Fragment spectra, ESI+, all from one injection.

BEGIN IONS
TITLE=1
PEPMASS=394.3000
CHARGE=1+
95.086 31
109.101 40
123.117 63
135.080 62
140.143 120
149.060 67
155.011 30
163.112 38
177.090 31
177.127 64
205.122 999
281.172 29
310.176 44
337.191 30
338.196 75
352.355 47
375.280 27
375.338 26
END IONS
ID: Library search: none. No confident formula. Fragments with one fitting formula: 140.143 C9H18N+, 123.117 C9H15+. Observed at 17.2 min.

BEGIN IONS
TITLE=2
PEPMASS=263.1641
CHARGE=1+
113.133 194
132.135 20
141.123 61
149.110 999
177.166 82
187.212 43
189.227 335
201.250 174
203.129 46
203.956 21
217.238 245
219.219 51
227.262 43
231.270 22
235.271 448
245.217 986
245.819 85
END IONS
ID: Composition C16H23O3+; not identified further. This scan alone may not settle the call. Much of the strong signal is not assigned to this ion. Observed at 7.5 min.

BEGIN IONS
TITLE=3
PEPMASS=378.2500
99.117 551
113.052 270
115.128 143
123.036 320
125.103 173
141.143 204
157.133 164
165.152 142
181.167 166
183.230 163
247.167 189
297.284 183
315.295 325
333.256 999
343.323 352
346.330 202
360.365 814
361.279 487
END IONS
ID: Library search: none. No confident formula. Fragments with one fitting formula: 99.117 C7H15+. Observed at 5.3 min.

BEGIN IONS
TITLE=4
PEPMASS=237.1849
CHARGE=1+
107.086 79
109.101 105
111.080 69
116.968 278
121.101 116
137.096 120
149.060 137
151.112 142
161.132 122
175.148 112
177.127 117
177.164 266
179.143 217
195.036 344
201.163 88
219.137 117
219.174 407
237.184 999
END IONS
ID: Fragments: 219.174 C15H23O+, 179.143 C12H19O+, 177.164 C13H21+. Likely formula C15H24O2 ([M+H]+, ion C15H25O2+). (p = 0.82). Observed at 7.7 min.
Structure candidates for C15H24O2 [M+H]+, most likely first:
farnesoic acid, CC(C)=CCCC(C)=CCCC(C)=CC(=O)O (6%)
other (94%)

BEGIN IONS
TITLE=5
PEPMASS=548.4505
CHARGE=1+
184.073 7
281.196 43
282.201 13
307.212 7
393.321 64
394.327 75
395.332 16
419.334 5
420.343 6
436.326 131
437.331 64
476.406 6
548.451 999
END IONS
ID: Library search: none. Candidate ion formulas, none certain: C34H62NO2S+ 0.08. Observed at 17.9 min.

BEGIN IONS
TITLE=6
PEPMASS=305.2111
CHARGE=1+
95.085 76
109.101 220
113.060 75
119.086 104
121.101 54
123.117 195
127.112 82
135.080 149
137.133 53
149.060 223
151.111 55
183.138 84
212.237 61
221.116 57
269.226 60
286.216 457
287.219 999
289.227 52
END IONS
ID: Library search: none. No confident formula. Fragments with one fitting formula: 137.133 C10H17+, 123.117 C9H15+, 121.101 C9H13+, 119.086 C9H11+, 109.101 C8H13+, 95.085 C7H11+. Observed at 17.8 min.

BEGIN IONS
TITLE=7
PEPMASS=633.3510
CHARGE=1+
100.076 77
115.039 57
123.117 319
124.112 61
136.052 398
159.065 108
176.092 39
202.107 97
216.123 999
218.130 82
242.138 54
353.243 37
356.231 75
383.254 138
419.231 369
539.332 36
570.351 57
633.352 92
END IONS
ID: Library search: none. No confident formula. Fragments with one fitting formula: 124.112 C8H14N+, 123.117 C9H15+, 115.039 C5H7O3+. Observed at 20.8 min.

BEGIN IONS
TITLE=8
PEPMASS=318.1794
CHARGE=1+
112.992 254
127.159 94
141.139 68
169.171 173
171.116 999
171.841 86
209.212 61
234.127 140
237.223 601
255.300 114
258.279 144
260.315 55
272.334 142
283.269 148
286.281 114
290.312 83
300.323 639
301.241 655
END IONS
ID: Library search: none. No confident formula. Fragments with one fitting formula: 169.171 C10H21N2+, 141.139 C8H17N2+. Observed at 6.5 min.

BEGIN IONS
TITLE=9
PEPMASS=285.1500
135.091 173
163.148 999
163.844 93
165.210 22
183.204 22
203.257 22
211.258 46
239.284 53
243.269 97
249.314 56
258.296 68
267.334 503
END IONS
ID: Best ion formula, uncertain: C18H21O3+. This scan alone may not settle the call. Observed at 11.3 min.

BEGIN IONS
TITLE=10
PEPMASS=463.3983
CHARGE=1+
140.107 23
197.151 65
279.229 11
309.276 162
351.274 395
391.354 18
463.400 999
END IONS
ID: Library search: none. Candidate ion formulas, none certain: C27H51N4O2+ 0.27. Observed at 22.6 min.

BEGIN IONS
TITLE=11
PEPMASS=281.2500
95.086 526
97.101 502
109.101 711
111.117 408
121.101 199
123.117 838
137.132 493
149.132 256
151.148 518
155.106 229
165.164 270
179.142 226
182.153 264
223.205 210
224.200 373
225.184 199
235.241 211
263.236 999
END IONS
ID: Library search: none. No confident formula. Observed at 21.7 min.

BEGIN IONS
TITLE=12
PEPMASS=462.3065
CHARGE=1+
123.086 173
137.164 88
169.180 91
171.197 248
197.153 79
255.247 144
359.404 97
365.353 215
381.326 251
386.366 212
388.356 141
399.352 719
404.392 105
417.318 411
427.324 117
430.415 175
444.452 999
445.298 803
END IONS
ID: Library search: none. No confident formula. Observed at 6.1 min.

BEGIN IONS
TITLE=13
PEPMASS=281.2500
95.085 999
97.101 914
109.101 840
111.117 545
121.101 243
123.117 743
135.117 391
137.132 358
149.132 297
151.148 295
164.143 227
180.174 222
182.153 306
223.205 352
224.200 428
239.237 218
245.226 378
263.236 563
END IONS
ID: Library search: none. No confident formula. Observed at 18.9 min.

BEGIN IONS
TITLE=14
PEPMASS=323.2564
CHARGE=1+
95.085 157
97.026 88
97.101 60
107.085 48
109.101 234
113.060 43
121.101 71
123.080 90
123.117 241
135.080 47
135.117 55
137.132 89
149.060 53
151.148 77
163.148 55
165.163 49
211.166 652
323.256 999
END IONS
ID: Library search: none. No confident formula. Fragments with one fitting formula: 151.148 C11H19+, 137.132 C10H17+, 135.117 C10H15+, 123.117 C9H15+, 121.101 C9H13+, 109.101 C8H13+, 97.101 C7H13+, 95.085 C7H11+. Observed at 20.2 min.

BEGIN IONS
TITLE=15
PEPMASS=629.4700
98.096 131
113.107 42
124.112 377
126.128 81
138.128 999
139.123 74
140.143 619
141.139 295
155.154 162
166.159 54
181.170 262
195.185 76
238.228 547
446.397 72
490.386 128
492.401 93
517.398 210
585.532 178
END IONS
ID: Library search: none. No confident formula. Fragments with one fitting formula: 155.154 C9H19N2+, 141.139 C8H17N2+, 140.143 C9H18N+, 139.123 C8H15N2+, 138.128 C9H16N+, 126.128 C8H16N+, 124.112 C8H14N+, 98.096 C6H12N+. Observed at 11.3 min.

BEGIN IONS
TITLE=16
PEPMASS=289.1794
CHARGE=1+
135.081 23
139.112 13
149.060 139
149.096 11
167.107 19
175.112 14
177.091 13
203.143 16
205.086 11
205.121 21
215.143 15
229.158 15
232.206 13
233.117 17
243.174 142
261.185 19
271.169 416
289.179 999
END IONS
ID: Composition C18H25O3+; not identified further. This scan alone may not settle the call. (p = 0.97). Observed at 11.0 min.

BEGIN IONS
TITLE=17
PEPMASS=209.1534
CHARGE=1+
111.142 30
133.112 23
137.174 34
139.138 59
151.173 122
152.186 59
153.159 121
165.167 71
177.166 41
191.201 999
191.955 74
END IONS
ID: Best ion formula, uncertain: C13H21O2+. Much of the strong signal is not assigned to this ion. Observed at 10.2 min.

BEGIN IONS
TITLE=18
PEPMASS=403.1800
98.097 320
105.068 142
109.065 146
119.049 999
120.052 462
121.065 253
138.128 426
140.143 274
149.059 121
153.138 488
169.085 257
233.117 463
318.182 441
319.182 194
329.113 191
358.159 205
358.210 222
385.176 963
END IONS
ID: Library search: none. No confident formula. Losses from the precursor: CH3NO to 358.159. Fragments with one fitting formula: 153.138 C9H17N2+, 140.143 C9H18N+, 138.128 C9H16N+, 98.097 C6H12N+. Observed at 6.6 min.

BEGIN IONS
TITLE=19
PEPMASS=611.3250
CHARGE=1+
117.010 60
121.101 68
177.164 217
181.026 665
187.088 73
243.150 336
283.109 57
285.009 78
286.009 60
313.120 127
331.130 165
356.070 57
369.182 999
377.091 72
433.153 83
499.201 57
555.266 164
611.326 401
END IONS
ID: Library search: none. No confident formula. Losses from the precursor: C4H8 to 555.266. Fragments with one fitting formula: 121.101 C9H13+. Observed at 22.2 min.

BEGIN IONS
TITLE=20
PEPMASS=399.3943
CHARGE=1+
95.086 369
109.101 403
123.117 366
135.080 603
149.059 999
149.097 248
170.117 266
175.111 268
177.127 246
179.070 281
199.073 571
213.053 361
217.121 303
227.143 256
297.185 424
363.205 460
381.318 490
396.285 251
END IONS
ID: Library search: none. No confident formula. Fragments with one fitting formula: 149.097 C10H13O+, 123.117 C9H15+, 109.101 C8H13+, 95.086 C7H11+. Observed at 21.7 min.

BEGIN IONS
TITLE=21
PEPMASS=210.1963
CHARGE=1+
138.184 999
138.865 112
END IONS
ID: Composition C12H24N3+; not identified further. This scan alone may not settle the call. Much of the strong signal is not assigned to this ion. Observed at 21.9 min.

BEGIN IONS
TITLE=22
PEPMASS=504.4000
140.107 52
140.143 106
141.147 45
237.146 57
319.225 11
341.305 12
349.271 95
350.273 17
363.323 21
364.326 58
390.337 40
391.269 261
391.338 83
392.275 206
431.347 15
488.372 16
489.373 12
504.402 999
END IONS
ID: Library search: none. Candidate ion formulas, none certain: C26H54N3O6+ 0.23. Fragments with one fitting formula: 140.143 C9H18N+. Observed at 24.5 min.

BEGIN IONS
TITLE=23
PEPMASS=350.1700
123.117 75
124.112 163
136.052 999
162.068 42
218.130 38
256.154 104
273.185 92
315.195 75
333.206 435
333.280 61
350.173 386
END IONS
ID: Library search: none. No confident formula. Fragments with one fitting formula: 124.112 C8H14N+, 123.117 C9H15+. Observed at 12.8 min.

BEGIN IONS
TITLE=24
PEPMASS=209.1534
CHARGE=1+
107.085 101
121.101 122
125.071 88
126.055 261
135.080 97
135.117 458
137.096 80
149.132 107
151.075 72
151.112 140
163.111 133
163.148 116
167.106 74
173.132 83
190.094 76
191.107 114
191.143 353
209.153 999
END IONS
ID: Fragments: 191.143 C13H19O+, 163.148 C12H19+, 163.111 C11H15O+, 151.112 C10H15O+, 135.117 C10H15+, 121.101 C9H13+. Likely formula C13H20O2 ([M+H]+, ion C13H21O2+). (p = 0.89). Observed at 6.7 min.

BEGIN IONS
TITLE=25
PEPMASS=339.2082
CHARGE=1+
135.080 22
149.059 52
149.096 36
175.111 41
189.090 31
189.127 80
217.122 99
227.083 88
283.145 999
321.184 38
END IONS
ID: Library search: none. Candidate ion formulas, none certain: C21H27N2O2+ 0.15. Losses from the precursor: C4H8 to 283.145. Observed at 18.0 min.

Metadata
Organism or sample type: Homo sapiens
Acquired on: LTQ Orbitrap Velos
Preparation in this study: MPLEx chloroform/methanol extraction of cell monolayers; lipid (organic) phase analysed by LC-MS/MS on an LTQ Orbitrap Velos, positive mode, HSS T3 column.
Sample metadata: material: primary human airway epithelial cells; treatment: mock infection; time: 36 h; method: lipidomics LC-MS/MS positive mode, HSS T3 column, LTQ Orbitrap Velos
Study: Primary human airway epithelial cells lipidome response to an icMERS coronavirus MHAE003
